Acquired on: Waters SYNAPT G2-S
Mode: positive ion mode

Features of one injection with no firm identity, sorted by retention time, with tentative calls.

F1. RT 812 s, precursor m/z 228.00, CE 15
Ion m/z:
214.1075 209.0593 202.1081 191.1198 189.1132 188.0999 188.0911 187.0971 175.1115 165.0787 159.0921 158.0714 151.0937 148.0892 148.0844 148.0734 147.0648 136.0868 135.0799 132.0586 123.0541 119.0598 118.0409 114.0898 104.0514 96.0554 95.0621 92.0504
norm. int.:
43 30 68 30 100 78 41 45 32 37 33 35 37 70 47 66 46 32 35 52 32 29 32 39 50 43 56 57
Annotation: No formula scored well. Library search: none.

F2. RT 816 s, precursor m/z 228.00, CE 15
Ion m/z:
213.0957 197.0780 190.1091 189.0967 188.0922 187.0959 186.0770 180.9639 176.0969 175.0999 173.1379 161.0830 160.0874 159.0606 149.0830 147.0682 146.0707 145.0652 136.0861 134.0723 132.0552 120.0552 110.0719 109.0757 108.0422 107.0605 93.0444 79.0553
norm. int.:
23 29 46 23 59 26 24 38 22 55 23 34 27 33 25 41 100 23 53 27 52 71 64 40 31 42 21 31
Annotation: No formula scored well. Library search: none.

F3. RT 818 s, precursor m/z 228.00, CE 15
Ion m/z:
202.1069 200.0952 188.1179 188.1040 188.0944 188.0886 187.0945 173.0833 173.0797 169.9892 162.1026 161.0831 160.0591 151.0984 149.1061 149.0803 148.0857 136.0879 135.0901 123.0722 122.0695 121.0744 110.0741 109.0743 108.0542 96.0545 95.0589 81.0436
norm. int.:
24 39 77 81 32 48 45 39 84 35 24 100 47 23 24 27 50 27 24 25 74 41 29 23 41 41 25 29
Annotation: No formula scored well. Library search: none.

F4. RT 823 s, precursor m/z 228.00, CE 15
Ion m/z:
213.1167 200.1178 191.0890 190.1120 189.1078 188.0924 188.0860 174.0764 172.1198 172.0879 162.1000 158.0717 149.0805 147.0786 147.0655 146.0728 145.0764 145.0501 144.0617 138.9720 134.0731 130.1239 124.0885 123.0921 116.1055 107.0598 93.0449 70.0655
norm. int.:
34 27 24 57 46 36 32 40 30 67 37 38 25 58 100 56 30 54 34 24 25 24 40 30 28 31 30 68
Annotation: No formula scored well. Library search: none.

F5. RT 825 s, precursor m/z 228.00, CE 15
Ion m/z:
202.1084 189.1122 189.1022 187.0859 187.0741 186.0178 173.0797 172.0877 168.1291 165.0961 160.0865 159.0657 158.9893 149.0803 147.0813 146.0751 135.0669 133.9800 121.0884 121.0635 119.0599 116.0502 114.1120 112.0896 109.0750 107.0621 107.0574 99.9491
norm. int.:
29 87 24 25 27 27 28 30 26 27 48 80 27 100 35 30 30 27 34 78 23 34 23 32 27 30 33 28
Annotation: No formula scored well. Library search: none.

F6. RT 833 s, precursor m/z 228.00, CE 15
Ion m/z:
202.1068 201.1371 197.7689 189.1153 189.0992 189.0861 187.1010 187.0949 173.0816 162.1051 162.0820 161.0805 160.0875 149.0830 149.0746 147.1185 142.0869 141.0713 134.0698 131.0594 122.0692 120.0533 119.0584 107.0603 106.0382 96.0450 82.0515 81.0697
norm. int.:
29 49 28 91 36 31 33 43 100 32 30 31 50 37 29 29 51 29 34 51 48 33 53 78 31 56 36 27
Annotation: No formula scored well. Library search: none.

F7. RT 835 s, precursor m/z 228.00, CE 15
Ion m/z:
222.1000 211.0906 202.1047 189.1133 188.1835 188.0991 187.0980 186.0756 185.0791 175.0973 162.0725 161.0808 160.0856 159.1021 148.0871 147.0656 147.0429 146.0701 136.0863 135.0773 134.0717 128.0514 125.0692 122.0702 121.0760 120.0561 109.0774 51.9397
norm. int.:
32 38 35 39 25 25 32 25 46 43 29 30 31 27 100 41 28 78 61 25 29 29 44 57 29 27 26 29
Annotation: No formula scored well. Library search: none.

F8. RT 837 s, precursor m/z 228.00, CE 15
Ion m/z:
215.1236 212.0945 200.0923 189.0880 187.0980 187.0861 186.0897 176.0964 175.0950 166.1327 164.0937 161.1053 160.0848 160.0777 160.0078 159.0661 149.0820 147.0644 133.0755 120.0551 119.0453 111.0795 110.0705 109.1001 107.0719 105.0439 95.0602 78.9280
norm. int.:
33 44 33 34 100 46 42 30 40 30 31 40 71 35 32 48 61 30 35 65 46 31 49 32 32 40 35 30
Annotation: No formula scored well. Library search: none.

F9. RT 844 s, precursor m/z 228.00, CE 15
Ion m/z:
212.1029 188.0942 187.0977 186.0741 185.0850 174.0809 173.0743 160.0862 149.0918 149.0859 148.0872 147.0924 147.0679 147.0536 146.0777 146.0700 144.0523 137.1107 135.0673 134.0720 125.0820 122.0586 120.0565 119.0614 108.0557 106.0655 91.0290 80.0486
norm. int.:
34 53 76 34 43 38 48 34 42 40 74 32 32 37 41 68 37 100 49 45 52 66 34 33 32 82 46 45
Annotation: No formula scored well. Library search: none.

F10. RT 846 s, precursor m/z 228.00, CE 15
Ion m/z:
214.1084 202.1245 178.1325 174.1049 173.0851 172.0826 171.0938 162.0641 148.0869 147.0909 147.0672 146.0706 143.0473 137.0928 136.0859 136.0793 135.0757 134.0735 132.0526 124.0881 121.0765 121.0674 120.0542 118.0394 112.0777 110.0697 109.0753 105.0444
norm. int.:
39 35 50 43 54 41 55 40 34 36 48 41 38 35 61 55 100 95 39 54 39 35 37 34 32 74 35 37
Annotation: No formula scored well. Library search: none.

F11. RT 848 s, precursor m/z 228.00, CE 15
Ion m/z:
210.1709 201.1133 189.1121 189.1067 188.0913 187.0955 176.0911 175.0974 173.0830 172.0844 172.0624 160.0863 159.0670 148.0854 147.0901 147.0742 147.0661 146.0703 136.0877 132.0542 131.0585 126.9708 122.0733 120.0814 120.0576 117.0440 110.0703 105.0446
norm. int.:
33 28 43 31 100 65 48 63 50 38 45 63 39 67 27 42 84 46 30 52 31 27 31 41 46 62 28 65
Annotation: No formula scored well. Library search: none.

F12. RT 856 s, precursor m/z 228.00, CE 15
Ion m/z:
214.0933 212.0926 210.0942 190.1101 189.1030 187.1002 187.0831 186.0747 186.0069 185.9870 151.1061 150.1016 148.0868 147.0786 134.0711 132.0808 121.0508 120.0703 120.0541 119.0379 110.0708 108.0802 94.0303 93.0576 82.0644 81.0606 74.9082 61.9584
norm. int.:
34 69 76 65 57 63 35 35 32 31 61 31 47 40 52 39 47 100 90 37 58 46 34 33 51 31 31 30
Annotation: No formula scored well. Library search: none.

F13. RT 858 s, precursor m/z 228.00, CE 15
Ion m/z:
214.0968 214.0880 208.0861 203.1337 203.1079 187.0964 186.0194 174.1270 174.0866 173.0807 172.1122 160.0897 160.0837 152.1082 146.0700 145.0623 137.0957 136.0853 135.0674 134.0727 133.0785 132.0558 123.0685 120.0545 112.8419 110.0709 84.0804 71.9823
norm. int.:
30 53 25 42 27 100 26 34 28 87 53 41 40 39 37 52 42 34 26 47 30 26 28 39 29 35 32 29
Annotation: No formula scored well. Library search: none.

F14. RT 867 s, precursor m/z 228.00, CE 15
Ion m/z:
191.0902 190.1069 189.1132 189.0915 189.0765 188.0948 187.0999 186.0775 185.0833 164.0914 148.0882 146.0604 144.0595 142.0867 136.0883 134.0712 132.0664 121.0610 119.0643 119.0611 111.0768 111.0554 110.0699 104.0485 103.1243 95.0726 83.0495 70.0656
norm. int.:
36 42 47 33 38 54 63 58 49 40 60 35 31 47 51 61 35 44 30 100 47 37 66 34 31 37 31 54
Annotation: No formula scored well. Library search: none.

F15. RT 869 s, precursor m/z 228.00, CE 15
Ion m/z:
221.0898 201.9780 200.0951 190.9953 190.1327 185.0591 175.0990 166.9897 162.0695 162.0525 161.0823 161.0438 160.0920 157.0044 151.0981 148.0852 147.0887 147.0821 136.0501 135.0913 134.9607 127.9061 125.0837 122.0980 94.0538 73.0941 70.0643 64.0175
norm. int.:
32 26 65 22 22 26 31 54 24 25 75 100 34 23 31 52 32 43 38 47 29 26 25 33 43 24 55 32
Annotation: Low-mass fragments fit 64.0175 C4H2N+. No formula scored well. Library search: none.

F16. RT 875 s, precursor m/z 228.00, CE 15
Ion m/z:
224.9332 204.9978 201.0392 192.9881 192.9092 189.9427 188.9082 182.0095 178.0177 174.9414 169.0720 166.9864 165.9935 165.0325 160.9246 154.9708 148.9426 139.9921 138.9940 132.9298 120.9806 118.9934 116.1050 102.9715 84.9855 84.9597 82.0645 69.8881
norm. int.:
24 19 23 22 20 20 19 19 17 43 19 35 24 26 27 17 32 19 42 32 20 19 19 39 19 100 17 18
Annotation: No formula scored well. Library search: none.
